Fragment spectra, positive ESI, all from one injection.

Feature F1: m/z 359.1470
153.088 : 1%; 177.052 : 1%; 195.793 : 1%; 203.070 : 4% (C12H11O3+); 205.042 : 1%; 205.075 : 1%; 209.046 : 1% (C10H9O5+); 215.071 : 1% (C13H11O3+); 219.065 : 17% (C12H11O4+); 220.067 : 3%; 220.086 : 1%; 221.080 : 8% (C12H13O4+); 222.082 : 1%; 259.096 : 2% (C15H15O4+); 274.110 : 1%; 275.091 : 3% (C15H15O5+); 276.098 : 1%; 289.105 : 2% (C16H17O5+); 299.083 : 1%; 299.128 : 1% (C18H19O4+); 313.100 : 1%; 315.127 : 1%; 317.143 : 1%; 318.139 : 1%; 319.118 : 1% (C17H19O6+); 325.107 : 1%; 341.098 : 1%; 341.141 : 8% (C20H21O5+); 342.143 : 3%; 343.116 : 2% (C19H19O6+); 343.154 : 18%; 344.157 : 3%; 345.090 : 1%; 345.137 : 3% (C19H21O6+); 345.162 : 1%; 359.149 : 100% (precursor)
Result: Composition C20H23O6+; not identified further. This scan alone may not settle the call. Estimated probability 0.97. Retention 4.7 min.
Structure candidates for C20H24O7 [M+H-H2O]+, most likely first: COc1cc(O)c2c(c1)C=CCC(O)C(O)C(=O)C=CC(C)C(C)OC2=O: 0.23; Cc1cc(O)c2c(c1)C=CC(O)C(O)C(O)C(=O)C=CC(C)C(C)OC2=O: 0.07; COc1cc(O)c2c(c1)C=CCC(O)C(O)C(=O)C=C(C)CC(C)OC2=O: 0.04; none of these: 0.66

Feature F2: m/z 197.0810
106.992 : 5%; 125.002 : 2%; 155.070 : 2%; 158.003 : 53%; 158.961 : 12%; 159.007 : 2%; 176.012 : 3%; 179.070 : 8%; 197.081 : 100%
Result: Best ion formula, uncertain: C10H13O4+. Retention 4.6 min.

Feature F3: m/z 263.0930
121.066 : 3%; 149.059 : 11% (C9H9O2+); 174.067 : 7%; 189.092 : 20% (C12H13O2+); 199.075 : 5% (C13H11O2+); 217.086 : 100% (C13H13O3+); 218.089 : 14%
Result: Likely formula C14H14O5 ([M+H]+, ion C14H15O5+). Estimated probability 0.83. Retention 4.2 min.

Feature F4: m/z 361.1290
119.087 : 9% (C9H11+); 121.065 : 6% (C8H9O+); 133.065 : 8% (C9H9O+); 147.081 : 43% (C10H11O+); 148.081 : 7%; 149.060 : 12% (C9H9O2+); 151.038 : 13% (C8H7O3+); 153.090 : 7% (C9H13O2+); 160.052 : 9%; 161.060 : 68% (C10H9O2+); 162.068 : 7%; 165.055 : 8% (C9H9O3+); 166.061 : 5%; 175.076 : 64% (C11H11O2+); 176.081 : 15%; 177.054 : 11% (C10H9O3+); 178.058 : 9%; 187.074 : 24% (C12H11O2+); 188.081 : 9%; 195.046 : 5% (C13H7O2+); 201.056 : 19% (C12H9O3+); 202.062 : 6%; 203.070 : 100% (C12H11O3+); 204.076 : 21%; 215.070 : 12% (C13H11O3+); 215.105 : 6% (C14H15O2+); 219.029 : 31% (C11H7O5+); 219.035 : 11%; 219.067 : 6% (C12H11O4+); 221.082 : 81% (C12H13O4+); 222.079 : 7%; 222.088 : 9%; 243.067 : 8% (C14H11O4+); 251.056 : 7% (C12H11O6+); 259.097 : 7% (C15H15O4+); 287.056 : 6% (C15H11O6+)
Result: Best ion formula, uncertain: C19H21O7+. Estimated probability 0.69. Retention 4.6 min.
Structure candidates, most likely first: Hypothemycin, COc1cc(O)c2c(c1)C1OC1CC(O)C(O)C(=O)C=CCC(C)OC2=O as [M+H-H2O]+: 0.10; COc1cc(O)c2c(c1)C=CCC(O)C(O)C(=O)C#CCC(C)OC2=O as [M+H]+: 0.05; none of these: 0.85

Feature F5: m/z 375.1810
107.049 : 41% (C7H7O+); 107.088 : 19%; 109.063 : 12% (C7H9O+); 117.070 : 39% (C9H9+); 119.086 : 15% (C9H11+); 121.064 : 98% (C8H9O+); 122.064 : 14%; 125.096 : 20% (C8H13O+); 135.080 : 100% (C9H11O+); 136.083 : 22%; 142.074 : 14%; 145.064 : 51% (C10H9O+); 147.041 : 21%; 148.053 : 13%; 149.059 : 19% (C9H9O2+); 149.096 : 15% (C10H13O+); 151.075 : 16% (C9H11O2+); 152.083 : 31%; 159.080 : 24% (C11H11O+); 161.060 : 16% (C10H9O2+); 162.068 : 48%; 163.074 : 79% (C10H11O2+); 165.084 : 21%; 173.094 : 17% (C12H13O+); 175.049 : 13%; 175.078 : 14%; 177.055 : 42% (C10H9O3+); 177.094 : 16%; 185.094 : 12%; 191.002 : 16%; 203.071 : 27% (C12H11O3+); 223.074 : 21%; 223.093 : 36%; 223.100 : 12%; 239.069 : 31%; 268.078 : 17%
Result: Best ion formula, uncertain: C21H27O6+. Estimated probability 0.62. Retention 4.7 min.

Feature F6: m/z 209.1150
102.033 : 18%; 105.071 : 5% (C8H9+); 107.086 : 6% (C8H11+); 111.039 : 6%; 111.081 : 4% (C7H11O+); 117.069 : 2%; 121.100 : 4% (C9H13+); 123.047 : 2%; 125.024 : 3% (C6H5O3+); 125.986 : 6%; 128.948 : 5%; 129.089 : 6%; 135.116 : 3% (C10H15+); 139.074 : 3% (C8H11O2+); 141.053 : 2%; 147.116 : 4% (C11H15+); 149.095 : 3% (C10H13O+); 149.132 : 2%; 151.073 : 3%; 153.091 : 5% (C9H13O2+); 159.117 : 3%; 163.109 : 4%; 165.127 : 16% (C11H17O+); 167.105 : 2%; 169.975 : 3%; 173.096 : 2%; 177.127 : 6%; 179.106 : 3% (C11H15O2+); 183.137 : 7%; 191.068 : 2%; 191.106 : 59% (C12H15O2+); 192.110 : 8%; 193.120 : 3%; 195.082 : 2%; 195.138 : 11%; 209.116 : 100% (precursor)
Result: Best ion formula, uncertain: C12H17O3+. This spectrum alone may not be enough to confirm it. Estimated probability 0.63. Retention 4.3 min.

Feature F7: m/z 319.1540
102.014 : 12%; 102.034 : 36%; 105.070 : 13% (C8H9+); 106.992 : 5%; 110.021 : 28%; 111.020 : 19%; 111.041 : 6%; 112.018 : 5%; 113.964 : 7%; 115.055 : 8% (C9H7+); 117.069 : 5% (C9H9+); 119.085 : 7% (C9H11+); 120.024 : 18%; 121.065 : 5% (C8H9O+); 123.081 : 7% (C8H11O+); 125.986 : 14%; 128.063 : 5%; 128.949 : 5%; 130.008 : 10%; 132.057 : 14%; 133.065 : 15% (C9H9O+); 141.959 : 6%; 143.040 : 7%; 145.065 : 6% (C10H9O+); 145.103 : 5% (C11H13+); 147.080 : 10% (C10H11O+); 151.075 : 20% (C9H11O2+); 159.083 : 6%; 160.052 : 43%; 161.060 : 100% (C10H9O2+); 162.065 : 18%; 163.067 : 5%; 175.076 : 32% (C11H11O2+); 185.061 : 4% (C12H9O2+); 193.087 : 4% (C11H13O3+); 234.152 : 4%
Result: Best ion formula, uncertain: C18H23O5+. Estimated probability 0.82. Retention 4.6 min.

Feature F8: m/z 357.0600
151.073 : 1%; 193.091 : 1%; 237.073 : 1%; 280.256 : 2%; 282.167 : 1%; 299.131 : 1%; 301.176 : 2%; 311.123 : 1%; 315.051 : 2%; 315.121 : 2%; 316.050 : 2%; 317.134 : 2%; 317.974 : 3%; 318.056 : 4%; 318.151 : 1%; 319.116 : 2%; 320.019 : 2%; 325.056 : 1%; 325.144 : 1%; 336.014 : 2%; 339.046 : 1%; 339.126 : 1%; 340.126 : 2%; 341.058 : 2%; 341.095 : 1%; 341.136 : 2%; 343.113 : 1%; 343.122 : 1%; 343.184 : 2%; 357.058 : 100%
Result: Best ion formula, uncertain: C16H14NaO8+. Another ion of the same compound would help confirm this. Retention 4.2 min.

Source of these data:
Source given for the study: Fungi
Acquired on: Xevo G2-S QTof
Medium: solid medium
Material: fungal culture extract
Extract: ethyl acetate
Method: Xevo G2-S QTof, C18 reverse phase, ESI positive
Project: Fungi from Brazilian Amazon -.
